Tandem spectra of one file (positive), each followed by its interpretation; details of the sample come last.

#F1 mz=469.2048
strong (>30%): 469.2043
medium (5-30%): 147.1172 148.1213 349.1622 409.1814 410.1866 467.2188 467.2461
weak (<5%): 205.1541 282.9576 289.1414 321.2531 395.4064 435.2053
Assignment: Ion formula probably C21H34NaO10+. RT = 4.8 min

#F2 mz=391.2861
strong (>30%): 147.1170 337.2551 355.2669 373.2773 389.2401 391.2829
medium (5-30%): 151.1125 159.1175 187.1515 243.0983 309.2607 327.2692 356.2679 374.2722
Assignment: Ion formula C24H39O4+; adduct and structure open. A better scan would help confirm this. RT = 4.9 min

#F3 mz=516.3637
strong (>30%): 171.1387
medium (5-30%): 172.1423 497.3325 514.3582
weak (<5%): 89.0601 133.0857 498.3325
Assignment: Fragments with one fitting formula: 171.1387 C10H19O2+. Formula candidates: C26H50N3O7+ 0.20. RT = 4.9 min

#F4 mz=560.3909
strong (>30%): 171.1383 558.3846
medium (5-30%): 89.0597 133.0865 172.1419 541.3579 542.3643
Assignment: Fragments with one fitting formula: 171.1383 C10H19O2+, 89.0597 C4H9O2+. RT = 4.9 min

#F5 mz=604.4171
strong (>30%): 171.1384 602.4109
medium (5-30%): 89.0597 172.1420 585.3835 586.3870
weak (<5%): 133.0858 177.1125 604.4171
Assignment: Fragments with one fitting formula: 171.1384 C10H19O2+, 89.0597 C4H9O2+. RT = 5.0 min

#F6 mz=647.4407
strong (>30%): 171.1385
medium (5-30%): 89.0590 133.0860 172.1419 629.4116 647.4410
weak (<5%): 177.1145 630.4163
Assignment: Fragments with one fitting formula: 171.1385 C10H19O2+, 89.0590 C4H9O2+. RT = 5.0 min

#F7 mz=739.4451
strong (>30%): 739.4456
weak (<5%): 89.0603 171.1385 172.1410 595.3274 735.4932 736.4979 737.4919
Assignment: Ion formula probably C34H68NaO15+. RT = 5.0 min

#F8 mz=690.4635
strong (>30%): 171.1382 [C10H19O2+ from *CCOC(=O)CCCCCCC] 690.4639 [C32H68NO14+ (precursor)]
medium (5-30%): 89.0598 [C4H9O2+ from *CCOCCO] 133.0849 172.1416 177.1127 [C8H17O4+ from *CCOCCOCCOCCO] 673.4376 [C32H65O14+ loss of NH3]
Assignment: [M+NH4]+ of C32H64O14, probably CCCCCCCC(=O)OCCOCCOCCOCCOCCOCCOCCOCCOCCOCCOCCOCCO. Likely class: Fatty Acyls. (p = 0.78). RT = 5.0 min.
Ranked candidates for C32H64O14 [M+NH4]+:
- CCCCCCCC(=O)OCCOCCOCCOCCOCCOCCOCCOCCOCCOCCOCCOCCO (78%)
- other (22%)

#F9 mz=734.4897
strong (>30%): 171.1383 [C10H19O2+ from *CCOC(=O)CCCCCCC] 734.4903 [C34H72NO15+ (precursor)]
medium (5-30%): 89.0593 [C4H9O2+ from *CCOCCO] 133.0870 172.1416 717.4661 [C34H69O15+ loss of NH3]
weak (<5%): 718.4659
Assignment: [M+NH4]+ of C34H68O15, probably CCCCCCCC(=O)OCCOCCOCCOCCOCCOCCOCCOCCOCCOCCOCCOCCOCCO. Likely class: Fatty Acyls. (p = 0.74). RT = 5.0 min.
Ranked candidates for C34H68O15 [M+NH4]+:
- CCCCCCCC(=O)OCCOCCOCCOCCOCCOCCOCCOCCOCCOCCOCCOCCOCCO (74%)
- CCCCC(CC)C(=O)OCCOCCOCCOCCOCCOCCOCCOCCOCCOCCOCCOCCOCCO (4%)
- other (22%)

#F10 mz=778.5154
strong (>30%): 171.1387 [C10H19O2+ from *CCOC(=O)CCCCCCC] 778.5161 [C36H76NO16+ (precursor)]
medium (5-30%): 89.0590 [C4H9O2+ from *CCOCCO] 133.0863 172.1413 761.4861 [C36H73O16+ loss of NH3]
weak (<5%): 177.1130
Assignment: [M+NH4]+ of C36H72O16, probably CCCCCCCC(=O)OCCOCCOCCOCCOCCOCCOCCOCCOCCOCCOCCOCCOCCOCCO. Likely class: Fatty Acyls. (p = 0.72). RT = 5.0 min.
Ranked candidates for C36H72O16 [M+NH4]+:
- CCCCCCCC(=O)OCCOCCOCCOCCOCCOCCOCCOCCOCCOCCOCCOCCOCCOCCO (72%)
- CCCCC(CC)C(=O)OCCOCCOCCOCCOCCOCCOCCOCCOCCOCCOCCOCCOCCOCCO (4%)
- other (24%)

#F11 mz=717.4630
strong (>30%): 171.1383 [C10H19O2+]
medium (5-30%): 133.0858 172.1414 347.2469 717.4580 [C34H69O15+ (precursor)]
weak (<5%): 89.0581 177.1153 309.1916
Assignment: Ion formula probably C34H69O15+. A better scan would help confirm this. (p = 0.72). RT = 5.0 min.
Ranked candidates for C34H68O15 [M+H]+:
- CCCCCCCC(=O)OCCOCCOCCOCCOCCOCCOCCOCCOCCOCCOCCOCCOCCO (9%)
- CCCCC(CC)C(=O)OCCOCCOCCOCCOCCOCCOCCOCCOCCOCCOCCOCCOCCO (8%)
- other (83%)

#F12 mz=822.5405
strong (>30%): 171.1382 [C10H19O2+ from *CCOC(=O)CCCCCCC] 822.5439 [C38H80NO17+ (precursor)]
medium (5-30%): 89.0579 133.0867 172.1445 805.5064
weak (<5%): 177.1112 [C8H17O4+ from *CCOCCOCCOCCO] 503.3104
Assignment: [M+NH4]+ of C38H76O17, probably CCCCCCCC(=O)OCCOCCOCCOCCOCCOCCOCCOCCOCCOCCOCCOCCOCCOCCOCCO. Likely class: Fatty Acyls. (p = 0.71). RT = 5.0 min.
Ranked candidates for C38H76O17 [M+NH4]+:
- CCCCCCCC(=O)OCCOCCOCCOCCOCCOCCOCCOCCOCCOCCOCCOCCOCCOCCOCCO (71%)
- CCCCC(CC)C(=O)OCCOCCOCCOCCOCCOCCOCCOCCOCCOCCOCCOCCOCCOCCOCCO (4%)
- other (25%)

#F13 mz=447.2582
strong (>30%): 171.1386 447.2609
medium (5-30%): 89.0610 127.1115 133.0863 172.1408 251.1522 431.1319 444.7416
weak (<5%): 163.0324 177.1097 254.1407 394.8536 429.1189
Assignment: Fragments with one fitting formula: 171.1386 C10H19O2+. RT = 5.0 min

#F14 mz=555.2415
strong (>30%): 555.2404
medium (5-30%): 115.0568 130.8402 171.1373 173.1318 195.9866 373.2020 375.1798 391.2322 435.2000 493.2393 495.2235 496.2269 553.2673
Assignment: Ion formula probably C25H40NaO12+. A better scan would help confirm this. RT = 5.0 min

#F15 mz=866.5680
strong (>30%): 171.1384 [C10H19O2+] 866.5670 [C40H84NO18+ (precursor)]
medium (5-30%): 129.0674 133.0883 215.1665 242.9721 343.1417 433.2020 [C27H29O5+] 447.1954 479.1548 506.7087 662.8805 849.5518 850.5386 [C39H80NO18+ loss of CH4]
Assignment: Tentatively CCCCCCCC(=O)OCCOCCOCCOCCOCCOCCOCCOCCOCCOCCOCCOCCOCCOCCOCCOCCO (C40H80O18, [M+NH4]+). Likely class: Fatty Acyls. A better scan would help confirm this. (p = 0.68). RT = 5.1 min.
Ranked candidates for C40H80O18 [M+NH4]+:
- CCCCCCCC(=O)OCCOCCOCCOCCOCCOCCOCCOCCOCCOCCOCCOCCOCCOCCOCCOCCO (68%)
- other (32%)

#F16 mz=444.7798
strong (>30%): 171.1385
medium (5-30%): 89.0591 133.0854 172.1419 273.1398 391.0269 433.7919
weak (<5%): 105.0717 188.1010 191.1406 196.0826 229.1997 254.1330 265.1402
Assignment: Fragments with one fitting formula: 171.1385 C10H19O2+, 89.0591 C4H9O2+. Possible markers: 89.0591 (polyethylene glycol unit). RT = 5.1 min

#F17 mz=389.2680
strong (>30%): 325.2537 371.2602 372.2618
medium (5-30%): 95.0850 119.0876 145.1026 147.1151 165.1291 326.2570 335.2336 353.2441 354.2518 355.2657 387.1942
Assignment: Ion formula C24H37O4+; adduct and structure open. A better scan would help confirm this. RT = 5.1 min

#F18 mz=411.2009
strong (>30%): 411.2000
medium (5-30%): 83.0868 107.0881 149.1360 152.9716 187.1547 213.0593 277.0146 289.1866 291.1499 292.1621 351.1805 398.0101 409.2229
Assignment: Ion formula probably C19H32NaO8+. A better scan would help confirm this. RT = 5.1 min

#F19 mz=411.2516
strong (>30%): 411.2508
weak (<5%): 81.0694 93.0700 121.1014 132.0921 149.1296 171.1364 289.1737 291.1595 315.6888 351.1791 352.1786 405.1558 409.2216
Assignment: Ion formula probably C24H36NaO4+. A better scan would help confirm this. RT = 5.1 min

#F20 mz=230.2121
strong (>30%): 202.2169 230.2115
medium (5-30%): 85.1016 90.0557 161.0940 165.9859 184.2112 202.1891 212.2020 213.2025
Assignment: Ion formula C13H28NO2+; adduct and structure open. A better scan would help confirm this. RT = 5.1 min

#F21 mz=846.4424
strong (>30%): 415.2103 [C24H31O6+] 416.2145 432.2389 [C24H34NO6+] 437.1953 [C26H29O6+]
medium (5-30%): 119.0616 119.0865 120.0902 135.0815 281.1401 [C18H19NO2+•] 282.1410 375.1571 [C24H23O4+] 418.2140 [C30H28NO+] 438.1962 844.4528
Assignment: Ion formula probably C48H64NO12+. This ion alone may not settle the call. (p = 0.70). RT = 5.2 min

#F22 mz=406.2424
strong (>30%): 149.1324 [C11H17+] 329.1993
medium (5-30%): 79.0572 107.0801 109.1051 121.1005 [C9H13+] 150.1336 189.1633 [C14H21+] 267.1924 269.1747 [C15H25O4+] 327.2135 328.2244 330.1971 369.1564
Assignment: Ion formula probably C19H36NO8+. A better scan would help confirm this. (p = 0.80). RT = 5.2 min

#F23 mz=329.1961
strong (>30%): 149.1330 [C11H17+]
medium (5-30%): 79.0549 [C6H7+] 93.0706 [C7H9+] 107.0863 [C8H11+] 121.1016 [C9H13+]
weak (<5%): 92.0175 96.0882 133.0863 150.1320 189.1629 210.1546 227.1724 240.8816 310.2068
Assignment: Likely formula C17H28O6 ([M+H]+, ion C17H29O6+). Likely class: Carboxylic acids and derivatives. (p = 0.87). RT = 5.2 min

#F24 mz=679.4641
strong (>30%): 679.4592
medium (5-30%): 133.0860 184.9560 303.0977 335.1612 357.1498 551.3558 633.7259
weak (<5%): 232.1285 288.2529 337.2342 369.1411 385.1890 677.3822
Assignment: Ion formula probably C33H68NaO12+. This ion alone may not settle the call. RT = 5.2 min

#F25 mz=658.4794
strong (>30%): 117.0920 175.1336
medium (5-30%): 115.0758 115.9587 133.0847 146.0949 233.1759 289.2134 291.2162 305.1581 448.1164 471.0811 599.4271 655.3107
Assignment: Fragments with one fitting formula: 115.0758 C6H11O2+. RT = 5.3 min

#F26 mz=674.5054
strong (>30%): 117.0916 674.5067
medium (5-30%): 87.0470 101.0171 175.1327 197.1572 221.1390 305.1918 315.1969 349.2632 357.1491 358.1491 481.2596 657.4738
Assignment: Ion formula C33H72NO12+; adduct and structure open. A better scan would help confirm this. RT = 5.3 min

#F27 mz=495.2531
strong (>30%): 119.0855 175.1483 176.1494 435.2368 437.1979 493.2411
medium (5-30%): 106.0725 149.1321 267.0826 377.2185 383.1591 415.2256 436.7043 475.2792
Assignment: Fragments with one fitting formula: 149.1321 C11H17+, 119.0855 C9H11+. RT = 5.4 min

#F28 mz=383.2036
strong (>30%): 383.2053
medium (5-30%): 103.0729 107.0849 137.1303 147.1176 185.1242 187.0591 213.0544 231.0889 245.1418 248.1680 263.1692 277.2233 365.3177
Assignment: Ion formula probably C18H32NaO7+. The call may need more than this one scan. RT = 5.4 min

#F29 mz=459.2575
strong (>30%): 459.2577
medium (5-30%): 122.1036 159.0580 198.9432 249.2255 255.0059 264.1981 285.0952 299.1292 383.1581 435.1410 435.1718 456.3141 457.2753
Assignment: Ion formula probably C21H40NaO9+. This ion alone may not settle the call. RT = 5.4 min

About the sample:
Organism or sample type: Homo sapiens
Instrument: maXis
Study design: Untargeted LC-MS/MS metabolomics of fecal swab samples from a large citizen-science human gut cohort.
Material: feces
Extract: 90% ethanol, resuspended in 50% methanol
Clinical group: unhealthy (not otherwise specified)
Dataset: AmericanGut3K dataset
MassIVE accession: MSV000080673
